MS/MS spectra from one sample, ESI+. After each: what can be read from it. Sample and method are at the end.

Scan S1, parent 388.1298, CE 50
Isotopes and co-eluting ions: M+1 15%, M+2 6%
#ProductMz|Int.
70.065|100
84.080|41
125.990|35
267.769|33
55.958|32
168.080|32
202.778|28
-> [M+K]+ of C14H27N3O5S; a weak lead is Thr-Val-Met, CSCCC(NC(=O)C(NC(=O)C(N)C(C)O)C(C)C)C(=O)O or something close to it. Likely class: Carboxylic acids and derivatives. This ion alone may not settle the call. Retention 6.1 min.
Peak formulas, by exact mass: m/z 70.065 C4H8N+; m/z 84.080 C5H10N+

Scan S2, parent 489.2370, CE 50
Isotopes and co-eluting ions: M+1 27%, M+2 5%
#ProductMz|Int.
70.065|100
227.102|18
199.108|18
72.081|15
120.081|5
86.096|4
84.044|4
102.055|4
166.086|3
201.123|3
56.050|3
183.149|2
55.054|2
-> Tentative composition C21H37N4O7S+. Retention 6.1 min.
Peak formulas, by exact mass: m/z 70.065 C4H8N+; m/z 72.081 C4H10N+; m/z 86.096 C5H12N+; m/z 120.081 C8H10N+; m/z 199.108 C9H15N2O3+; m/z 227.102 C10H15N2O4+

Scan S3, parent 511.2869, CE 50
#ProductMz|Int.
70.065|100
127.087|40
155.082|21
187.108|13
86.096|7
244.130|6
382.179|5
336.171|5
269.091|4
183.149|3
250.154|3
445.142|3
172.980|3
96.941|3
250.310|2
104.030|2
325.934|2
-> Tentative composition C23H39N6O7+. The spectrum may be mixed. Retention 6.2 min.
Peak formulas, by exact mass: m/z 70.065 C4H8N+; m/z 86.096 C5H12N+; m/z 127.087 C6H11N2O+; m/z 155.082 C7H11N2O2+; m/z 187.108 C8H15N2O3+; m/z 336.171 C20H22N3O2+ loss of C3H17N3O5
Possible structures for C23H38N6O7 [M+H]+ (probability): CC(C)CC(NC(=O)C1CCCN1C(=O)CN)C(=O)NCC(=O)N1CCCC1C(=O)NC(C)C(=O)O (in silico), p=0.10; none of these, p=0.90

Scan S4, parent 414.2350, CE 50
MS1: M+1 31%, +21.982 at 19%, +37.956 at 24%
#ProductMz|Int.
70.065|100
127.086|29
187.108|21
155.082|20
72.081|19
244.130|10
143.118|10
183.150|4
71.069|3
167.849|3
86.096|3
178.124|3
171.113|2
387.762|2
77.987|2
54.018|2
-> [M+H]+ of C18H31N5O6; a weak lead is CC(N)C(=O)NC(C(=O)NCC(=O)N1CCCC1C(=O)NC(C)C(=O)O)C(C)C or something close to it. Likely class: Polypeptides. Retention 6.2 min.
Peak formulas, by exact mass: m/z 70.065 C4H8N+; m/z 72.081 C4H10N+; m/z 127.086 C6H11N2O+; m/z 143.118 C7H15N2O+; m/z 155.082 C7H11N2O2+; m/z 187.108 C8H15N2O3+; m/z 244.130 C10H18N3O4+ loss of C8H14N2O2
Possible structures for C18H31N5O6 [M+H]+ (probability): CC(N)C(=O)NC(C(=O)NCC(=O)N1CCCC1C(=O)NC(C)C(=O)O)C(C)C, p=0.39; CC(NC(=O)C1CCCN1C(=O)CNC(=O)C(C)NC(=O)C(N)C(C)C)C(=O)O (in silico), p=0.03; none of these, p=0.58

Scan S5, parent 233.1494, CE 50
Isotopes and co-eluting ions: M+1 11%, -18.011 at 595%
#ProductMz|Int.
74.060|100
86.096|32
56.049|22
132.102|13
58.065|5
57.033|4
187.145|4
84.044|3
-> C10H21N2O4+; most likely C10H20N2O4 as [M+H]+. No structure assigned. Likely class: Carboxylic acids and derivatives. Retention 6.2 min.
Peak formulas, by exact mass: m/z 56.049 C3H6N+ loss of C7H15NO4; m/z 57.033 C3H5O+ loss of C7H16N2O3; m/z 58.065 C3H8N+ loss of C7H13NO4; m/z 74.060 C3H8NO+ loss of C7H13NO3; m/z 86.096 C5H12N+ loss of C5H9NO4; m/z 132.102 C6H14NO2+ loss of C4H7NO2
Possible structures for C10H20N2O4 [M+H]+ (probability): Threonylleucine, CC(C)CC(NC(=O)C(N)C(C)O)C(=O)O, p=0.30; Thr-Ile, CCC(C)C(NC(=O)C(N)C(C)O)C(=O)O, p=0.10; none of these, p=0.60

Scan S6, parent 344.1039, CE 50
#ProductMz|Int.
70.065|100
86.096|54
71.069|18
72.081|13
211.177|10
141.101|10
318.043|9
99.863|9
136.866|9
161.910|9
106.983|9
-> C12H23KN3O4S+; most likely C12H23N3O4S as [M+K]+. No structure assigned. This ion alone may not settle the call. Retention 6.2 min.
Peak formulas, by exact mass: m/z 70.065 C4H8N+; m/z 72.081 C4H10N+; m/z 86.096 C5H12N+

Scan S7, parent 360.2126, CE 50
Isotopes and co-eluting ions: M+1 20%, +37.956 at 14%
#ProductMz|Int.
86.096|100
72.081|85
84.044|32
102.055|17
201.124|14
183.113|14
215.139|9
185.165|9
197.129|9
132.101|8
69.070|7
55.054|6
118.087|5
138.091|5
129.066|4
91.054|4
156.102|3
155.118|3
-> [M+H]+ of C16H29N3O6; a weak lead is Glu-Val-Leu, CC(C)CC(NC(=O)C(NC(=O)C(N)CCC(=O)O)C(C)C)C(=O)O or something close to it. Likely class: Polypeptides. Retention 6.1 min.
Peak formulas, by exact mass: m/z 55.054 C4H7+; m/z 69.070 C5H9+; m/z 72.081 C4H10N+; m/z 84.044 C4H6NO+; m/z 86.096 C5H12N+; m/z 102.055 C4H8NO2+; m/z 118.087 C5H12NO2+; m/z 132.101 C6H14NO2+; m/z 138.091 C8H12NO+; m/z 183.113 C9H15N2O2+ loss of C7H15NO4; m/z 185.165 C10H21N2O+ loss of C6H9NO5; m/z 197.129 C10H17N2O2+ loss of C6H13NO4; m/z 201.124 C9H17N2O3+ loss of C7H13NO3; m/z 215.139 C10H19N2O3+ loss of C6H11NO3
Possible structures for C16H29N3O6 [M+H]+ (probability): Glu-Val-Ile, CCC(C)C(NC(=O)C(NC(=O)C(N)CCC(=O)O)C(C)C)C(=O)O, p=0.30; Glu-Val-Leu, CC(C)CC(NC(=O)C(NC(=O)C(N)CCC(=O)O)C(C)C)C(=O)O, p=0.10; none of these, p=0.60

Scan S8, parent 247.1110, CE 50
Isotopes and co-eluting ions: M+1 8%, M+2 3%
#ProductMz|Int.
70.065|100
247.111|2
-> [M+H]+ of C10H18N2O3S; probably Methionylproline, CSCCC(N)C(=O)N1CCCC1C(=O)O or a near isomer. Likely class: Carboxylic acids and derivatives. Retention 6.2 min.
Peak formulas, by exact mass: m/z 70.065 C4H8N+ loss of C6H11NO3S; m/z 247.111 precursor
Possible structures for C10H18N2O3S [M+H]+ (probability): Methionylproline, CSCCC(N)C(=O)N1CCCC1C(=O)O, p=0.72; Prolyl-Methionine, CSCCC(NC(=O)C1CCCN1)C(=O)O, p=0.04; none of these, p=0.24

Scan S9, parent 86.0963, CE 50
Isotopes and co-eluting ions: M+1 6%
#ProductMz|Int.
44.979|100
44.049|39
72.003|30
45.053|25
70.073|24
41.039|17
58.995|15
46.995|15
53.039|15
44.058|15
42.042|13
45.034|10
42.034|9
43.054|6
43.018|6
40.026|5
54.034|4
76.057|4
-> Ion formula C5H12N+; adduct and structure open. This scan alone may not settle the call. Some main peaks are unassigned, so the spectrum may be mixed. Retention 6.2 min.

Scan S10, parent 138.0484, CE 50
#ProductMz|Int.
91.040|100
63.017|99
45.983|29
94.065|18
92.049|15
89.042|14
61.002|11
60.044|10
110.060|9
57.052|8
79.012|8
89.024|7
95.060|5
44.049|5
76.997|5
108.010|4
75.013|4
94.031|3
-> Precursor loses C2H5NO2 to 63.017. Retention 6.2 min.

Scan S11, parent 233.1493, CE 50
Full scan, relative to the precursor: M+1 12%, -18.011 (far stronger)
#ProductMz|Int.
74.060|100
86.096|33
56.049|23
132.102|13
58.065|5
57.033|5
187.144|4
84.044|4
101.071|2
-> C10H21N2O4+; most likely C10H20N2O4 as [M+H]+. No structure assigned. Likely class: Carboxylic acids and derivatives. Retention 6.1 min.
Peak formulas, by exact mass: m/z 56.049 C3H6N+ loss of C7H15NO4; m/z 57.033 C3H5O+ loss of C7H16N2O3; m/z 58.065 C3H8N+ loss of C7H13NO4; m/z 74.060 C3H8NO+ loss of C7H13NO3; m/z 86.096 C5H12N+ loss of C5H9NO4; m/z 132.102 C6H14NO2+ loss of C4H7NO2; m/z 187.144 C9H19N2O2+ loss of CH2O2
Possible structures for C10H20N2O4 [M+H]+ (probability): Threonylleucine, CC(C)CC(NC(=O)C(N)C(C)O)C(=O)O, p=0.30; Thr-Ile, CCC(C)C(NC(=O)C(N)C(C)O)C(=O)O, p=0.10; none of these, p=0.60

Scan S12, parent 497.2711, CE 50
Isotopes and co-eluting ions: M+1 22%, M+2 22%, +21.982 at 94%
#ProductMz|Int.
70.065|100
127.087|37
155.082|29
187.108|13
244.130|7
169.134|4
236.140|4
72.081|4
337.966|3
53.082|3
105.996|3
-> [M+H]+ of C22H36N6O7; a weak lead is CC(NC(=O)C1CCCN1C(=O)CNC(=O)C(NC(=O)C1CCCN1C(=O)CN)C(C)C)C(=O)O or something close to it. Likely class: Polypeptides. Retention 6.2 min.
Peak formulas, by exact mass: m/z 70.065 C4H8N+; m/z 127.087 C6H11N2O+; m/z 155.082 C7H11N2O2+; m/z 169.134 C9H17N2O+; m/z 187.108 C8H15N2O3+; m/z 244.130 C10H18N3O4+
Possible structures for C22H36N6O7 [M+H]+ (probability): CC(NC(=O)C1CCCN1C(=O)CNC(=O)C(NC(=O)C1CCCN1C(=O)CN)C(C)C)C(=O)O, p=0.55; none of these, p=0.45

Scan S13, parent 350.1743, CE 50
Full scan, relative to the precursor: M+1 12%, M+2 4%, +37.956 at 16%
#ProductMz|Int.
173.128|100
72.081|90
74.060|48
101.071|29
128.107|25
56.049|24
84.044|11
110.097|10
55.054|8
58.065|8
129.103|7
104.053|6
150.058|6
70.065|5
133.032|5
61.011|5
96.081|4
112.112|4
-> [M+H]+ of C14H27N3O5S; a weak lead is Thr-Val-Met, CSCCC(NC(=O)C(NC(=O)C(N)C(C)O)C(C)C)C(=O)O or something close to it. Likely class: Carboxylic acids and derivatives. Retention 6.2 min.
Peak formulas, by exact mass: m/z 55.054 C4H7+; m/z 56.049 C3H6N+; m/z 58.065 C3H8N+; m/z 61.011 C2H5S+; m/z 70.065 C4H8N+; m/z 72.081 C4H10N+; m/z 74.060 C3H8NO+; m/z 84.044 C4H6NO+; m/z 96.081 C6H10N+; m/z 101.071 C4H9N2O+; m/z 104.053 C4H10NS+; m/z 110.097 C7H12N+; m/z 128.107 C7H14NO+; m/z 129.103 C6H13N2O+; m/z 133.032 C5H9O2S+; m/z 150.058 C5H12NO2S+; m/z 173.128 C8H17N2O2+ loss of C6H11NO3S
Possible structures for C14H27N3O5S [M+H]+ (probability): Thr-Val-Met, CSCCC(NC(=O)C(NC(=O)C(N)C(C)O)C(C)C)C(=O)O, p=0.68; Val-Thr-Met, CSCCC(NC(=O)C(NC(=O)C(N)C(C)C)C(C)O)C(=O)O, p=0.05; none of these, p=0.27

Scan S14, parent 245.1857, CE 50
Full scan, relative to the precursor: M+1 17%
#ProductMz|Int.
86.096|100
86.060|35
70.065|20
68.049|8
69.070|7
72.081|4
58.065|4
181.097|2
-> [M+H]+ of C12H24N2O3; a weak lead is Leucylleucine, CC(C)CC(N)C(=O)NC(CC(C)C)C(=O)O or something close to it. Likely class: Carboxylic acids and derivatives. Retention 6.2 min.
Peak formulas, by exact mass: m/z 68.049 C4H6N+ loss of C8H19NO3; m/z 69.070 C5H9+ loss of C7H16N2O3; m/z 70.065 C4H8N+ loss of C8H17NO3; m/z 72.081 C4H10N+ loss of C8H15NO3; m/z 86.060 C4H8NO+ loss of C8H17NO2; m/z 86.096 C5H12N+ loss of C7H13NO3
Possible structures for C12H24N2O3 [M+H]+ (probability): Leucylleucine, CC(C)CC(N)C(=O)NC(CC(C)C)C(=O)O, p=0.10; Isoleucylisoleucine, CCC(C)C(N)C(=O)NC(C(=O)O)C(C)CC, p=0.05; H-Leu-Ile-OH, CCC(C)C(NC(=O)C(N)CC(C)C)C(=O)O, p=0.04; none of these, p=0.81

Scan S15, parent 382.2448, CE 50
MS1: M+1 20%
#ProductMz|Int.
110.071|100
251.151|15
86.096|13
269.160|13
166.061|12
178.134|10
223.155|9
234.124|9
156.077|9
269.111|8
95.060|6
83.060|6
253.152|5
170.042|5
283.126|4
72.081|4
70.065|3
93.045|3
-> [M+H]+ of C18H31N5O4; a weak lead is CCC(C)C(N)C(=O)NC(Cc1cnc[nH]1)C(=O)NC(CC(C)C)C(=O)O or something close to it. Likely class: Polypeptides. Retention 6.2 min.
Peak formulas, by exact mass: m/z 83.060 C4H7N2+; m/z 86.096 C5H12N+; m/z 95.060 C5H7N2+; m/z 110.071 C5H8N3+; m/z 156.077 C6H10N3O2+; m/z 166.061 C7H8N3O2+; m/z 178.134 C10H16N3+; m/z 223.155 C11H19N4O+ loss of C7H13NO3; m/z 234.124 C12H16N3O2+ loss of C6H16N2O2; m/z 251.151 C12H19N4O2+ loss of C6H13NO2; m/z 269.160 C12H21N4O3+ loss of C6H11NO
Possible structures for C18H31N5O4 [M+H]+ (probability): CC(C)CC(N)C(=O)NC(Cc1cnc[nH]1)C(=O)NC(CC(C)C)C(=O)O, p=0.15; CCC(C)C(NC(=O)C(Cc1cnc[nH]1)NC(=O)C(N)CC(C)C)C(=O)O, p=0.09; CCC(C)C(N)C(=O)NC(Cc1cnc[nH]1)C(=O)NC(CC(C)C)C(=O)O, p=0.05; CCC(C)C(N)C(=O)NC(Cc1cnc[nH]1)C(=O)NC(C(=O)O)C(C)CC, p=0.04; none of these, p=0.67

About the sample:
Organism or sample type: Escherichia coli
Instrument: Thermo Orbitrap Exploris 240
Sample metadata: dose: 4x MIC; time: 2 h; material: culture supernatant; strain: clinical isolate
Title: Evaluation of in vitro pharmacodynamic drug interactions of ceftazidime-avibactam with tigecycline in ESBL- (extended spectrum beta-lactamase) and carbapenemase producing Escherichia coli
